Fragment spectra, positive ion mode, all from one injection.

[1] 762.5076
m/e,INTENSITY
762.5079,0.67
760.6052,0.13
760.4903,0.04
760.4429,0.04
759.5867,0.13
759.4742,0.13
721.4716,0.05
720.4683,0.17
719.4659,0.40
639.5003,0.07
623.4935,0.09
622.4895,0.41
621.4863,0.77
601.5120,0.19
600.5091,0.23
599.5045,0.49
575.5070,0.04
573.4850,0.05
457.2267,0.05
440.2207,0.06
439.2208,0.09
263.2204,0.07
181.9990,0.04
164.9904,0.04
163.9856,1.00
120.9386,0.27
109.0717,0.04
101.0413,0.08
The ion is C41H74NNaO8P+. Another ion of the same compound would help confirm this. Retention 539 s.

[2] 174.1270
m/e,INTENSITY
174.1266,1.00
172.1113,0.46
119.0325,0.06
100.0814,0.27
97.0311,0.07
Ion formula probably C12H16N+. This scan alone may not settle the call. Retention 539 s.

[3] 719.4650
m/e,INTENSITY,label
719.4645,0.42,
717.5815,0.02,
716.5691,0.03,
623.4920,0.10,
622.4880,0.44,
621.4850,1.00,C39H66NaO4+
601.5102,0.08,
600.5058,0.32,
599.5027,0.59,C37H68NaO4+
575.4945,0.02,
457.2267,0.06,
440.2230,0.02,
439.2142,0.07,
337.2612,0.02,
264.2239,0.02,
263.2213,0.08,C14H31O4+
175.1267,0.02,
161.1097,0.03,
147.0912,0.03,
137.1086,0.02,
123.0892,0.04,
121.0738,0.02,
120.9388,0.22,
109.0727,0.03,
107.0571,0.02,
95.0556,0.06,
93.0397,0.02,
81.0376,0.04,
A weak lead: PA 36:4, C39H69O8P, [M+Na]+. Retention 540 s.

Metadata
Organism or sample type: Clitocybe sclerotoidea
Mass spectrometer: impact HD
Sample: extract: methanol; setting: wild collected, mushroom festival, rural; material: mushroom fruiting body tissue
Data set: Mount Pisgah Mushrooms 2019 Samples
Repository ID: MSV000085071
